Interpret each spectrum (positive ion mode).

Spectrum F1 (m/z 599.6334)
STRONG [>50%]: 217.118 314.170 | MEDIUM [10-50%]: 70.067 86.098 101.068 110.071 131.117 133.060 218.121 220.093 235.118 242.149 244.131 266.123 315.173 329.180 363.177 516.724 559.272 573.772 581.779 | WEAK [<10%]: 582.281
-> By mass alone: 86.098 C5H12N+. Retention 3.7 min.

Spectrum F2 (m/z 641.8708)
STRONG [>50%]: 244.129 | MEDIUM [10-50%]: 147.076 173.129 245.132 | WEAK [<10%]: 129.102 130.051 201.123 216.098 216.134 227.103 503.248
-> By mass alone: 147.076 C5H11N2O3+, 130.051 C5H8NO3+. Retention 3.7 min.

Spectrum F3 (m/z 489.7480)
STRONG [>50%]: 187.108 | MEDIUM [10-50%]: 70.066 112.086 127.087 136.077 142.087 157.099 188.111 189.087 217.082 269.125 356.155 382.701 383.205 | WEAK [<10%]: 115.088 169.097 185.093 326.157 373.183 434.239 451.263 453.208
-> By mass alone: 142.087 C7H12NO2+, 115.088 C5H11N2O+, 70.066 C4H8N+. Retention 3.6 min.

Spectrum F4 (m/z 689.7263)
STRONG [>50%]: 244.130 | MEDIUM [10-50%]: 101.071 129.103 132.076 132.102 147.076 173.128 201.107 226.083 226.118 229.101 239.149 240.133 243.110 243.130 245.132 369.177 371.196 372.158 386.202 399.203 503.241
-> By mass alone: 101.071 C4H9N2O+. Retention 3.8 min.

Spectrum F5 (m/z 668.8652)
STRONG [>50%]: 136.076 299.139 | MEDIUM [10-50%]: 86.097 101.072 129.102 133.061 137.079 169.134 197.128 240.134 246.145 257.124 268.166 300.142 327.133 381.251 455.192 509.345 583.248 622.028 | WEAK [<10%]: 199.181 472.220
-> By mass alone: 101.072 C4H9N2O+, 86.097 C5H12N+. Retention 3.7 min.

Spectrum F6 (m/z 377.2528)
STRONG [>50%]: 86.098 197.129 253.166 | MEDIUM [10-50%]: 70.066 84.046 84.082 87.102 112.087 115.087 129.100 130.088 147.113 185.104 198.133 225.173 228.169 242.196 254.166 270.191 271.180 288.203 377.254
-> By mass alone: 147.113 C6H15N2O2+, 115.087 C5H11N2O+, 86.098 C5H12N+, 84.082 C5H10N+, 84.046 C4H6NO+. Retention 3.9 min.

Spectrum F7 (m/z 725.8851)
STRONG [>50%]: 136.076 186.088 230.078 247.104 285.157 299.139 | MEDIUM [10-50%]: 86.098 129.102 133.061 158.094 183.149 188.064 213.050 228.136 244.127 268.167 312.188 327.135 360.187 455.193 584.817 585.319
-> By mass alone: 86.098 C5H12N+. Retention 3.6 min.

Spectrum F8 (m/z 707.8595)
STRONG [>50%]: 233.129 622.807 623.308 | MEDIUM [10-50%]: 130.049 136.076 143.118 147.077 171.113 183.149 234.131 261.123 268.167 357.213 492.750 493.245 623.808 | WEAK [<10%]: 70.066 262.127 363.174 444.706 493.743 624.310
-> By mass alone: 147.077 C5H11N2O3+, 70.066 C4H8N+. Retention 3.7 min.

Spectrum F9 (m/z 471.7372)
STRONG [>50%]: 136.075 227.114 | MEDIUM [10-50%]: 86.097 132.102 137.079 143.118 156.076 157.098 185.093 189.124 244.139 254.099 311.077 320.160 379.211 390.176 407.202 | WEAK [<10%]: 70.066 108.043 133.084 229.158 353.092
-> By mass alone: 86.097 C5H12N+, 70.066 C4H8N+. Retention 3.6 min.

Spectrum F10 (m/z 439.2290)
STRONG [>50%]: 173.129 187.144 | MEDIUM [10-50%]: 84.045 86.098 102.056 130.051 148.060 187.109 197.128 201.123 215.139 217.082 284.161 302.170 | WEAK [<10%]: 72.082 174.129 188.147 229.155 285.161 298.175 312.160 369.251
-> By mass alone: 130.051 C5H8NO3+, 84.045 C4H6NO+, 72.082 C4H10N+. Ranked ion formulas (unconfirmed): C18H35N2O10+ 0.09. Retention 3.9 min.

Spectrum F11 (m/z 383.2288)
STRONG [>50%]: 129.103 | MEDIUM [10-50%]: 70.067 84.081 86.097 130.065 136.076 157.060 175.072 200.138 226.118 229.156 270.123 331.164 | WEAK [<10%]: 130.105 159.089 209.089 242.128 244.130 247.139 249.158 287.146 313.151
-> Ion formula probably C18H31N4O5+. The call may need more than this one scan. Estimated probability 0.68. Retention 3.9 min.

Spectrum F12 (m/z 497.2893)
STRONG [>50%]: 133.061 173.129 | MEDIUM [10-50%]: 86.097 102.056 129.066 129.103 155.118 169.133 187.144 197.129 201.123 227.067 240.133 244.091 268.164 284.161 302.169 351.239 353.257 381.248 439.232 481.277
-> By mass alone: 129.066 C5H9N2O2+, 102.056 C4H8NO2+, 86.097 C5H12N+. Retention 3.7 min.

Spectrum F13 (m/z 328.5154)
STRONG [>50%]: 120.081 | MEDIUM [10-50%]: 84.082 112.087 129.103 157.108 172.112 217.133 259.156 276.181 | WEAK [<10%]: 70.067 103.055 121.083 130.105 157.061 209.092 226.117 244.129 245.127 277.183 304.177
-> By mass alone: 120.081 C8H10N+, 103.055 C8H7+, 84.082 C5H10N+. Retention 3.6 min.

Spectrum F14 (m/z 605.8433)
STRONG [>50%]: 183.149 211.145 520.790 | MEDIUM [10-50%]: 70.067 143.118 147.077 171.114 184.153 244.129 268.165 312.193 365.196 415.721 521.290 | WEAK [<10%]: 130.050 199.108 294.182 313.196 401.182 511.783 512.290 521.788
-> By mass alone: 130.050 C5H8NO3+. Retention 3.6 min.

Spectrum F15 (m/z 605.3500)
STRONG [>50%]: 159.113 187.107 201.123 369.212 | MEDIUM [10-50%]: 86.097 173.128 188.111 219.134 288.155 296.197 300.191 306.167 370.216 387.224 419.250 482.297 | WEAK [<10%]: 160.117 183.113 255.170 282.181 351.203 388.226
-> Assigned ions: 300.191 C14H26N3O4+, 201.123 C9H17N2O3+, 187.107 C8H15N2O3+, 159.113 C7H15N2O2+. Tentatively CC(C)CC(NC(=O)C(CO)NC(=O)C(CC(C)C)NC(=O)C(NC(=O)C(N)CO)C(C)C)C(=O)NC(CO)C(=O)O or a related isomer (C26H48N6O10, [M+H]+). Estimated probability 0.51. Retention 3.8 min.
Chance of each structure for C26H48N6O10 [M+H]+: 0.18 CC(C)CC(NC(=O)C(CO)NC(=O)C(CC(C)C)NC(=O)C(NC(=O)C(N)CO)C(C)C)C(=O)NC(CO)C(=O)O | 0.82 not listed

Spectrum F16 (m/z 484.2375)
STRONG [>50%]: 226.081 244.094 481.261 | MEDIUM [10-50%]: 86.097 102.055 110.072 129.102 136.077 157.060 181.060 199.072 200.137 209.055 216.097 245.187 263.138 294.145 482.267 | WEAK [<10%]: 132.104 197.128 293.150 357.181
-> By mass alone: 102.055 C4H8NO2+, 86.097 C5H12N+. Retention 3.6 min.

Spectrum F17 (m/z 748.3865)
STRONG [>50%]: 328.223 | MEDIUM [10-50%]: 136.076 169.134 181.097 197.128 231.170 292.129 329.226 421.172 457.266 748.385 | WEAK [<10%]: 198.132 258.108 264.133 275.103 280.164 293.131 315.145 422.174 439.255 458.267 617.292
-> Main product ions: 197.128 C10H17N2O2+, 181.097 C9H13N2O2+, 169.134 C9H17N2O+, 136.076 C8H10NO+. Tentatively CC(C)CC(NC(=O)C(NC(=O)C1CCCN1C(=O)C(CCC(=O)O)NC(=O)C(CCC(N)=O)NC(=O)C(N)Cc1ccc(O)cc1)C(C)C)C(=O)O or a related isomer (C35H53N7O11, [M+H]+). Class: Carboxylic acids and derivatives. Estimated probability 0.52. Retention 3.8 min.
Chance of each structure for C35H53N7O11 [M+H]+: 0.52 CC(C)CC(NC(=O)C(NC(=O)C1CCCN1C(=O)C(CCC(=O)O)NC(=O)C(CCC(N)=O)NC(=O)C(N)Cc1ccc(O)cc1)C(C)C)C(=O)O | 0.48 not listed

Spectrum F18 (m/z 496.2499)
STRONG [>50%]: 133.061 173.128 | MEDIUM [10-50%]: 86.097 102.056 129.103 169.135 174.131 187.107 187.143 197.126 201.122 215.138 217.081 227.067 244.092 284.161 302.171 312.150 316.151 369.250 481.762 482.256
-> By mass alone: 169.135 C9H17N2O+, 129.103 C6H13N2O+, 102.056 C4H8NO2+, 86.097 C5H12N+. Retention 3.8 min.

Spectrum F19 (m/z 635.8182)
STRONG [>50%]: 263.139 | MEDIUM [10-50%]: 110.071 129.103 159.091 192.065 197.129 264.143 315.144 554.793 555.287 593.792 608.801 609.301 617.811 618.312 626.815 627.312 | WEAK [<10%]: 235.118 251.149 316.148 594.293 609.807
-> Precursor loses H2O to 617.811. Retention 3.9 min.

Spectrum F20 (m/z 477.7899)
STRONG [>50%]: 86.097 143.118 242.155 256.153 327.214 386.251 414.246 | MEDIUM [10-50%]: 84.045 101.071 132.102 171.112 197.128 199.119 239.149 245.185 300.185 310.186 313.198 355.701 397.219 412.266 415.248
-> By mass alone: 101.071 C4H9N2O+, 86.097 C5H12N+, 84.045 C4H6NO+. Retention 3.8 min.

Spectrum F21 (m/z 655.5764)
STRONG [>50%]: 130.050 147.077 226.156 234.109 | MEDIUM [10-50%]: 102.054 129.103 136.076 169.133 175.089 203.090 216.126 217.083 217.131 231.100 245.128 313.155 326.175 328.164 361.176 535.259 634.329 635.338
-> By mass alone: 130.050 C5H8NO3+. Retention 3.9 min.

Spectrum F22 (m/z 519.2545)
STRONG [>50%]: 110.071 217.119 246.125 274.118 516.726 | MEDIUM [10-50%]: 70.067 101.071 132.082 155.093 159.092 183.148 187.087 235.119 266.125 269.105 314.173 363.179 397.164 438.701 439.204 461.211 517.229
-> By mass alone: 132.082 C9H10N+, 110.071 C5H8N3+, 101.071 C4H9N2O+. Retention 3.6 min.

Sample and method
Source given for the study: food fermentation metagenome
Acquired on: maXis
Run details: method: C18 RP-UHPLC, positive mode, maXis Impact; extract: ethanol
Project: GFOP - Food - Plate6 chocolate tea egg
